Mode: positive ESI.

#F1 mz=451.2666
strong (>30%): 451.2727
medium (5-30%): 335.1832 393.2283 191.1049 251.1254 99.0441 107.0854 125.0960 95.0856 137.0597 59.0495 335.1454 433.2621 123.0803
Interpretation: Tentative formulas, best first: C23H40NaO7+ 0.13. Low-mass fragments fit 125.0960 C8H13O+, 107.0854 C8H11+, 99.0441 C5H7O2+, 95.0856 C7H11+, 59.0495 C3H7O+. Elutes at 170 s.

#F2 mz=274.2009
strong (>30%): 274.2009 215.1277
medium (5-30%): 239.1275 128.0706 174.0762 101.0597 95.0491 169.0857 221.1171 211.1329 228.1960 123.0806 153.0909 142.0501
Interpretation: C14H28NO4+; most likely C14H28NO4 as [M]+. No structure assigned. Estimated probability 0.81. Elutes at 116 s.
Structure candidates for C14H28NO4 [M]+, most likely first: 2-(8-carboxyoctanoyloxy)ethyl-trimethylazanium, C[N+](C)(C)CCOC(=O)CCCCCCCC(=O)O (in silico), p=0.11 | not listed, p=0.89
Assigned peaks: 274.2009 C14H28NO4+ (precursor) | 228.1960 C13H26NO2+ loss of CH2O2 | 215.1277 C11H19O4+ loss of C3H9N | 211.1329 C12H19O3+ loss of C2H9NO | 174.0762 C7H12NO4+ | 142.0501 C6H8NO3+ | 128.0706 C6H10NO2+ | 123.0806 C8H11O+ | 101.0597 C5H9O2+ | 95.0491 C6H7O+

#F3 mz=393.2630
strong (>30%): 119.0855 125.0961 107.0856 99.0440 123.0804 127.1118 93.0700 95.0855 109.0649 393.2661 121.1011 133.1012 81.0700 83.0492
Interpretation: Composition C23H37O5+; not identified further. A better scan would help confirm this. Estimated probability 0.96. Elutes at 199 s.
Assigned peaks: 393.2661 C23H37O5+ (precursor) | 133.1012 C10H13+ | 127.1118 C8H15O+ | 125.0961 C8H13O+ | 123.0804 C8H11O+ | 121.1011 C9H13+ | 119.0855 C9H11+ | 109.0649 C7H9O+ | 107.0856 C8H11+ | 99.0440 C5H7O2+ | 95.0855 C7H11+ | 93.0700 C7H9+ | 83.0492 C5H7O+ | 81.0700 C6H9+

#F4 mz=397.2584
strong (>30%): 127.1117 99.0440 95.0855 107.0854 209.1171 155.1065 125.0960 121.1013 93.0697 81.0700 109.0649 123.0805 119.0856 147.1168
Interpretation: Best ion formula, uncertain: C22H37O6+. This ion alone may not settle the call. Estimated probability 0.80. Elutes at 196 s.
Assigned peaks: 209.1171 C12H17O3+ | 155.1065 C9H15O2+ | 147.1168 C11H15+ | 127.1117 C8H15O+ | 125.0960 C8H13O+ | 123.0805 C8H11O+ | 121.1013 C9H13+ | 119.0856 C9H11+ | 109.0649 C7H9O+ | 107.0854 C8H11+ | 99.0440 C5H7O2+ | 95.0855 C7H11+ | 93.0697 C7H9+ | 81.0700 C6H9+

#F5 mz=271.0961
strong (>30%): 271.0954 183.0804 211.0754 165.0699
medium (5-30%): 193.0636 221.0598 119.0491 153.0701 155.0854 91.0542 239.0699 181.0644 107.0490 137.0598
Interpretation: Tentatively COc1cc(C=Cc2ccc(O)c(C=O)c2)ccc1O or a related isomer (C16H14O4, [M+H]+). Estimated probability 0.51. Elutes at 115 s.
Structure candidates for C16H14O4 [M+H]+, most likely first: COc1cc(C=Cc2ccc(O)c(C=O)c2)ccc1O, p=0.12 | COc1cc(C=Cc2ccc(O)cc2)cc(C=O)c1O (in silico), p=0.05 | not listed, p=0.83
Assigned peaks: 271.0954 C16H15O4+ (precursor) | 239.0699 C15H11O3+ loss of CH4O | 221.0598 C15H9O2+ loss of CH6O2 | 211.0754 C14H11O2+ loss of C2H4O2 | 183.0804 C13H11O+ loss of C3H4O3 | 181.0644 C13H9O+ loss of C3H6O3 | 165.0699 C13H9+ | 155.0854 C12H11+ | 153.0701 C12H9+ | 137.0598 C8H9O2+ | 119.0491 C8H7O+ | 107.0490 C7H7O+ | 91.0542 C7H7+

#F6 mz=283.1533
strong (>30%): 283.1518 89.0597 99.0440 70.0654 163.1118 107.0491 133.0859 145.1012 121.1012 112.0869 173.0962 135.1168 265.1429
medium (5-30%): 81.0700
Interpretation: Losses from the precursor: H2O to 265.1429, C6H10O5 to 121.1012. Low-mass fragments fit 163.1118 C11H15O+, 145.1012 C11H13+, 135.1168 C10H15+, 133.0859 C6H13O3+, 121.1012 C9H13+, 112.0869 C5H10N3+, 107.0491 C7H7O+, 99.0440 C5H7O2+, 89.0597 C4H9O2+, 81.0700 C6H9+, 70.0654 C4H8N+. Possible markers: 133.0859 (polyethylene glycol unit), 89.0597 (polyethylene glycol unit), 70.0654 (proline immonium). Elutes at 136 s.

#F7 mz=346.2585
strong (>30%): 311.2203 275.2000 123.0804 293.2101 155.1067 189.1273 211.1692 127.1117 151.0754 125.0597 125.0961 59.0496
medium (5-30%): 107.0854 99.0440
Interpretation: C18H36NO5+; most likely C18H32O5 as [M+NH4]+. No structure assigned. Estimated probability 0.80. Elutes at 165 s.
Assigned peaks: 311.2203 C18H31O4+ loss of H2O + NH3 | 293.2101 C18H29O3+ loss of 2 H2O + NH3 | 275.2000 C18H27O2+ loss of H9NO3 | 211.1692 C13H23O2+ | 189.1273 C13H17O+ | 155.1067 C9H15O2+ | 151.0754 C9H11O2+ | 127.1117 C8H15O+ | 125.0961 C8H13O+ | 125.0597 C7H9O2+ | 123.0804 C8H11O+ | 107.0854 C8H11+ | 99.0440 C5H7O2+ | 59.0496 C3H7O+

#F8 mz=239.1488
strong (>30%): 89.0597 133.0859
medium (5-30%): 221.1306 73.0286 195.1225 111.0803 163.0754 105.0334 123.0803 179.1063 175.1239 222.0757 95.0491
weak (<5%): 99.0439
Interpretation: [M+H]+ of C10H22O6, probably pentaethylene glycol, OCCOCCOCCOCCOCCO. Estimated probability 0.84. Elutes at 101 s.
Structure candidates for C10H22O6 [M+H]+, most likely first: pentaethylene glycol, OCCOCCOCCOCCOCCO, p=0.84 | not listed, p=0.16
Assigned peaks: 195.1225 C8H19O5+ loss of C2H4O | 133.0859 C6H13O3+ from *CCOCCOCCO | 123.0803 C8H11O+ | 111.0803 C7H11O+ | 105.0334 C7H5O+ | 99.0439 C5H7O2+ | 95.0491 C6H7O+ | 89.0597 C4H9O2+ from *CCOCCO | 73.0286 C3H5O2+

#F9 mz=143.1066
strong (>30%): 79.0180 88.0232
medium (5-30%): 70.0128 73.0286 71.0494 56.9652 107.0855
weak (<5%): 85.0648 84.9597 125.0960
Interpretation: C8H15O2+; most likely C8H14O2 as [M+H]+. No structure assigned. Some main peaks are unassigned, so the spectrum may be mixed. Elutes at 201 s.

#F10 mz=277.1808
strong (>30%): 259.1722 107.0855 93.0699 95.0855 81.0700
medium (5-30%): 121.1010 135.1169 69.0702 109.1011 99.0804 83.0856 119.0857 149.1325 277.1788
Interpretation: Best ion formula, uncertain: C17H25O3+. Estimated probability 0.87. Elutes at 197 s.
Assigned peaks: 277.1788 C17H25O3+ (precursor) | 149.1325 C11H17+ | 135.1169 C10H15+ | 121.1010 C9H13+ | 119.0857 C9H11+ | 109.1011 C8H13+ | 107.0855 C8H11+ | 99.0804 C6H11O+ | 95.0855 C7H11+ | 93.0699 C7H9+ | 83.0856 C6H11+ | 81.0700 C6H9+ | 69.0702 C5H9+

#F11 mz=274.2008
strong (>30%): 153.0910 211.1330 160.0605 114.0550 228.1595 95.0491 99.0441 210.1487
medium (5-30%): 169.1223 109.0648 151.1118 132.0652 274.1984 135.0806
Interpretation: Best ion formula, uncertain: C14H28NO4+. A better scan would help confirm this. Estimated probability 0.80. Elutes at 104 s.
Assigned peaks: 274.1984 C14H28NO4+ (precursor) | 228.1595 C12H22NO3+ loss of C2H6O | 211.1330 C12H19O3+ loss of C2H9NO | 210.1487 C12H20NO2+ loss of C2H8O2 | 169.1223 C10H17O2+ | 160.0605 C6H10NO4+ | 135.0806 C9H11O+ | 109.0648 C7H9O+ | 99.0441 C5H7O2+ | 95.0491 C6H7O+

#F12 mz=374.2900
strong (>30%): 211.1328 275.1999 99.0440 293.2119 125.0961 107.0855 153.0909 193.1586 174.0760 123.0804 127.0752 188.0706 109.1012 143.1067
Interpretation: Best ion formula, uncertain: C20H40NO5+. A better scan would help confirm this. Estimated probability 0.79. Elutes at 152 s.
Assigned peaks: 293.2119 C18H29O3+ loss of C2H11NO2 | 275.1999 C18H27O2+ loss of C2H13NO3 | 193.1586 C13H21O+ | 174.0760 C7H12NO4+ | 153.0909 C9H13O2+ | 143.1067 C8H15O2+ | 127.0752 C7H11O2+ | 125.0961 C8H13O+ | 123.0804 C8H11O+ | 109.1012 C8H13+ | 107.0855 C8H11+ | 99.0440 C5H7O2+

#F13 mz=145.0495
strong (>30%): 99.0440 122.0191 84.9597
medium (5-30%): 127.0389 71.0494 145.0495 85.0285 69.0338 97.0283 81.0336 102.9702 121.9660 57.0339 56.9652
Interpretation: Best ion formula, uncertain: C6H9O4+. Estimated probability 0.88. Elutes at 106 s.
Assigned peaks: 145.0495 C6H9O4+ (precursor) | 127.0389 C6H7O3+ loss of H2O | 99.0440 C5H7O2+ loss of CH2O2 | 97.0283 C5H5O2+ loss of CH4O2 | 85.0285 C4H5O2+ loss of C2H4O2 | 81.0336 C5H5O+ loss of CH2O2 + H2O | 71.0494 C4H7O+ loss of C2H2O3 | 69.0338 C4H5O+ loss of C2H4O3 | 57.0339 C3H5O+ loss of C3H4O3

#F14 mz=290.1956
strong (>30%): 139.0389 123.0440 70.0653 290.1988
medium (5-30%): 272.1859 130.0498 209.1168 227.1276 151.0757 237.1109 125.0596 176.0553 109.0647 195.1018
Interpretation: Best ion formula, uncertain: C14H28NO5+. Estimated probability 0.83. Elutes at 97 s.
Assigned peaks: 290.1988 C14H28NO5+ (precursor) | 272.1859 C14H26NO4+ loss of H2O | 227.1276 C12H19O4+ loss of C2H9NO | 209.1168 C12H17O3+ loss of C2H11NO2 | 195.1018 C11H15O3+ loss of C3H13NO2 | 176.0553 C6H10NO5+ | 151.0757 C9H11O2+ | 139.0389 C7H7O3+ | 130.0498 C5H8NO3+ | 125.0596 C7H9O2+ | 123.0440 C7H7O2+ | 109.0647 C7H9O+ | 70.0653 C4H8N+

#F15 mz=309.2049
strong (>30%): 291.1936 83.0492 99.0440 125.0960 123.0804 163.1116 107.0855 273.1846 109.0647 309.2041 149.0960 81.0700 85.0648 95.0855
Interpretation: C18H29O4+; most likely C18H28O4 as [M+H]+. No structure assigned. Estimated probability 0.82. Elutes at 175 s.
Assigned peaks: 309.2041 C18H29O4+ (precursor) | 273.1846 C18H25O2+ loss of 2 H2O | 163.1116 C11H15O+ | 149.0960 C10H13O+ | 125.0960 C8H13O+ | 123.0804 C8H11O+ | 109.0647 C7H9O+ | 107.0855 C8H11+ | 99.0440 C5H7O2+ | 95.0855 C7H11+ | 85.0648 C5H9O+ | 83.0492 C5H7O+ | 81.0700 C6H9+

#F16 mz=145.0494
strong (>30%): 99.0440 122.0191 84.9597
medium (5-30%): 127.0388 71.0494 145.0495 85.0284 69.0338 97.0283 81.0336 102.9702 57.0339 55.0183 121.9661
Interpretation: Best ion formula, uncertain: C6H9O4+. Estimated probability 0.88. Elutes at 95 s.
Assigned peaks: 145.0495 C6H9O4+ (precursor) | 127.0388 C6H7O3+ loss of H2O | 99.0440 C5H7O2+ loss of CH2O2 | 97.0283 C5H5O2+ loss of CH4O2 | 85.0284 C4H5O2+ loss of C2H4O2 | 81.0336 C5H5O+ loss of CH2O2 + H2O | 71.0494 C4H7O+ loss of C2H2O3 | 69.0338 C4H5O+ loss of C2H4O3 | 57.0339 C3H5O+ loss of C3H4O3 | 55.0183 C3H3O+ loss of C3H6O3

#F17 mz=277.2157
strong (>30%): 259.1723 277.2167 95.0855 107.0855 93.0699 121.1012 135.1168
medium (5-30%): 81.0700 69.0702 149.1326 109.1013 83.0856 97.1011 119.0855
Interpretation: Composition C18H29O2+; not identified further. Estimated probability 1.00. Elutes at 196 s.
Assigned peaks: 277.2167 C18H29O2+ (precursor) | 149.1326 C11H17+ | 135.1168 C10H15+ | 121.1012 C9H13+ | 119.0855 C9H11+ | 109.1013 C8H13+ | 107.0855 C8H11+ | 97.1011 C7H13+ | 95.0855 C7H11+ | 93.0699 C7H9+ | 83.0856 C6H11+ | 81.0700 C6H9+ | 69.0702 C5H9+

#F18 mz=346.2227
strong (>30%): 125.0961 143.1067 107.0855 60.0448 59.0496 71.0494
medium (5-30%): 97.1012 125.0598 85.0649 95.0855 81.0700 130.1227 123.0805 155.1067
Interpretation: Best ion formula, uncertain: C17H32NO6+. A better scan would help confirm this. Estimated probability 0.80. Elutes at 153 s.
Assigned peaks: 155.1067 C9H15O2+ | 143.1067 C8H15O2+ | 125.0961 C8H13O+ | 125.0598 C7H9O2+ | 123.0805 C8H11O+ | 107.0855 C8H11+ | 97.1012 C7H13+ | 95.0855 C7H11+ | 85.0649 C5H9O+ | 81.0700 C6H9+ | 71.0494 C4H7O+ | 59.0496 C3H7O+

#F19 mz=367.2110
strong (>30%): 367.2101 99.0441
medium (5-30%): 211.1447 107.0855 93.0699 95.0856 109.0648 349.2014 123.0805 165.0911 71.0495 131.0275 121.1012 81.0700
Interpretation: Best ion formula, uncertain: C20H31O6+. Estimated probability 0.67. Elutes at 173 s.
Assigned peaks: 367.2101 C20H31O6+ (precursor) | 349.2014 C20H29O5+ loss of H2O | 165.0911 C10H13O2+ | 123.0805 C8H11O+ | 121.1012 C9H13+ | 109.0648 C7H9O+ | 107.0855 C8H11+ | 99.0441 C5H7O2+ | 95.0856 C7H11+ | 93.0699 C7H9+ | 81.0700 C6H9+ | 71.0495 C4H7O+

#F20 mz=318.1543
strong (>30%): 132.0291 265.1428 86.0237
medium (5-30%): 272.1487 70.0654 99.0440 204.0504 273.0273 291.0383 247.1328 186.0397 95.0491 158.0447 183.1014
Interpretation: Best ion formula, uncertain: C14H24NO7+. Estimated probability 0.78. Elutes at 103 s.
Assigned peaks: 272.1487 C13H22NO5+ loss of CH2O2 | 204.0504 C7H10NO6+ | 186.0397 C7H8NO5+ | 183.1014 C10H15O3+ | 158.0447 C6H8NO4+ | 132.0291 C4H6NO4+ | 99.0440 C5H7O2+ | 95.0491 C6H7O+ | 86.0237 C3H4NO2+ | 70.0654 C4H8N+

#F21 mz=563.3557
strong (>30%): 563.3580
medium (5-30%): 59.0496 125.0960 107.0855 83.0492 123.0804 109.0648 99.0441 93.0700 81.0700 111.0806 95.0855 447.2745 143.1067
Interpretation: Best ion formula, uncertain: C30H52NaO8+. The call may need more than this one scan. Estimated probability 0.53. Elutes at 197 s.
Assigned peaks: 563.3580 C30H52NaO8+ (precursor) | 143.1067 C8H15O2+ | 125.0960 C8H13O+ | 123.0804 C8H11O+ | 111.0806 C7H11O+ | 109.0648 C7H9O+ | 107.0855 C8H11+ | 99.0441 C5H7O2+ | 95.0855 C7H11+ | 93.0700 C7H9+ | 83.0492 C5H7O+ | 81.0700 C6H9+ | 59.0496 C3H7O+

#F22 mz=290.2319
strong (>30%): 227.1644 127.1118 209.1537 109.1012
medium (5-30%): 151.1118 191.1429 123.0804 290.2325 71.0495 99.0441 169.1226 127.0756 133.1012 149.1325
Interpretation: C15H32NO4+; most likely C15H28O4 as [M+NH4]+. No structure assigned. Estimated probability 0.85. Elutes at 130 s.
Assigned peaks: 290.2325 C15H32NO4+ (precursor) | 227.1644 C13H23O3+ loss of C2H9NO | 209.1537 C13H21O2+ loss of C2H11NO2 | 191.1429 C13H19O+ loss of C2H13NO3 | 151.1118 C10H15O+ | 149.1325 C11H17+ | 133.1012 C10H13+ | 127.1118 C8H15O+ | 127.0756 C7H11O2+ | 123.0804 C8H11O+ | 109.1012 C8H13+ | 99.0441 C5H7O2+ | 71.0495 C4H7O+

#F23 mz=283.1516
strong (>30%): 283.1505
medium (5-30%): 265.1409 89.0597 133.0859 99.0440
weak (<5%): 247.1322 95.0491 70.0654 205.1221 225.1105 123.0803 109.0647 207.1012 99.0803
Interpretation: Best ion formula, uncertain: C13H24NaO5+. A better scan would help confirm this. Estimated probability 0.85. Elutes at 114 s.
Assigned peaks: 283.1505 C13H24NaO5+ (precursor) | 265.1409 C13H22NaO4+ loss of H2O | 225.1105 C10H18NaO4+ loss of C3H6O | 205.1221 C13H17O2+ loss of H7NaO3 | 133.0859 C6H13O3+ | 123.0803 C8H11O+ | 109.0647 C7H9O+ | 99.0803 C6H11O+ | 99.0440 C5H7O2+ | 95.0491 C6H7O+ | 89.0597 C4H9O2+

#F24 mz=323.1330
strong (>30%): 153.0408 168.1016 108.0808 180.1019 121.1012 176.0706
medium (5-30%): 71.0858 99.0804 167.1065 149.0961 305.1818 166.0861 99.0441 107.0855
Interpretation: Low-mass fragments fit 149.0961 C10H13O+, 121.1012 C9H13+, 108.0808 C7H10N+, 107.0855 C8H11+, 99.0804 C6H11O+, 99.0441 C5H7O2+, 71.0858 C5H11+. Elutes at 143 s.

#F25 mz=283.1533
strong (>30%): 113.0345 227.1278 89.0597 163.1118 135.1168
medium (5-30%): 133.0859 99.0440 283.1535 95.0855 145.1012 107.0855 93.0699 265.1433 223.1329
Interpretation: C15H23O5+; most likely C15H22O5 as [M+H]+. No structure assigned. A better scan would help confirm this. Estimated probability 0.74. Elutes at 152 s.
Structure candidates for C15H22O5 [M+H]+, most likely first: artemisinin, CC1CCC2C(C)C(=O)OC3OC4(C)CCC1C32OO4, p=0.11 | CC1CCC2CC(=O)OC3(C)OC4(C)CCC1C23OO4, p=0.05 | CC1COC2OC3(C)CCC4C(C)C(=O)CC1C24OO3, p=0.03 | not listed, p=0.81
Assigned peaks: 283.1535 C15H23O5+ (precursor) | 265.1433 C15H21O4+ loss of H2O | 227.1278 C12H19O4+ loss of C3H4O | 223.1329 C13H19O3+ loss of C2H4O2 | 163.1118 C11H15O+ | 145.1012 C11H13+ | 135.1168 C10H15+ | 133.0859 C6H13O3+ | 107.0855 C8H11+ | 99.0440 C5H7O2+ | 95.0855 C7H11+ | 93.0699 C7H9+ | 89.0597 C4H9O2+

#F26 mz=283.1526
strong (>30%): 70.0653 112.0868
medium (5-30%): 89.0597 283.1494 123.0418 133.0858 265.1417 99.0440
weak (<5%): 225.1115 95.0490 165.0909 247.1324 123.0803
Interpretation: Low-mass fragments fit 133.0858 C6H13O3+, 112.0868 C5H10N3+, 99.0440 C5H7O2+, 89.0597 C4H9O2+, 70.0653 C4H8N+. Possible markers: 89.0597 (polyethylene glycol unit), 70.0653 (proline immonium). Elutes at 125 s.

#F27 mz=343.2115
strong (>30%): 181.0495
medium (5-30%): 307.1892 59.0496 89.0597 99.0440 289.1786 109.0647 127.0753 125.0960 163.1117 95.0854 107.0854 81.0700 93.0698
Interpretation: C18H31O6+; most likely C18H30O6 as [M+H]+. No structure assigned. Estimated probability 0.79. Elutes at 156 s.
Assigned peaks: 307.1892 C18H27O4+ loss of 2 H2O | 289.1786 C18H25O3+ loss of 3 H2O | 181.0495 C9H9O4+ | 163.1117 C11H15O+ | 127.0753 C7H11O2+ | 125.0960 C8H13O+ | 109.0647 C7H9O+ | 107.0854 C8H11+ | 99.0440 C5H7O2+ | 95.0854 C7H11+ | 93.0698 C7H9+ | 89.0597 C4H9O2+ | 81.0700 C6H9+ | 59.0496 C3H7O+

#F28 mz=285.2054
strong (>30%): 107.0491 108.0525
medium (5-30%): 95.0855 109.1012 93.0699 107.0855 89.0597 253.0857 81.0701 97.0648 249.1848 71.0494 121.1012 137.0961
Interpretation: C16H29O4+; most likely C16H28O4 as [M+H]+. No structure assigned. Estimated probability 0.76. Elutes at 158 s.
Assigned peaks: 249.1848 C16H25O2+ loss of 2 H2O | 137.0961 C9H13O+ | 121.1012 C9H13+ | 109.1012 C8H13+ | 107.0855 C8H11+ | 107.0491 C7H7O+ | 97.0648 C6H9O+ | 95.0855 C7H11+ | 93.0699 C7H9+ | 81.0701 C6H9+ | 71.0494 C4H7O+

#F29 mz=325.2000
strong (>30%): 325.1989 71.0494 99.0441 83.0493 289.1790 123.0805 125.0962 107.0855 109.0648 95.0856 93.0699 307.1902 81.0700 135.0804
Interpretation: Composition C18H29O5+; not identified further. A better scan would help confirm this. Estimated probability 0.92. Elutes at 168 s.
Assigned peaks: 325.1989 C18H29O5+ (precursor) | 307.1902 C18H27O4+ loss of H2O | 289.1790 C18H25O3+ loss of 2 H2O | 135.0804 C9H11O+ | 125.0962 C8H13O+ | 123.0805 C8H11O+ | 109.0648 C7H9O+ | 107.0855 C8H11+ | 99.0441 C5H7O2+ | 95.0856 C7H11+ | 93.0699 C7H9+ | 83.0493 C5H7O+ | 81.0700 C6H9+ | 71.0494 C4H7O+

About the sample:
Source given for the study: environmental samples
Mass spectrometer: Q Exactive
Preparation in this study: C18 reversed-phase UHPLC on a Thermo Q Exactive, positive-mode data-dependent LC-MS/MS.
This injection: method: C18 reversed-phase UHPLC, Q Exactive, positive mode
Data set: EMP 500 Metabolomics
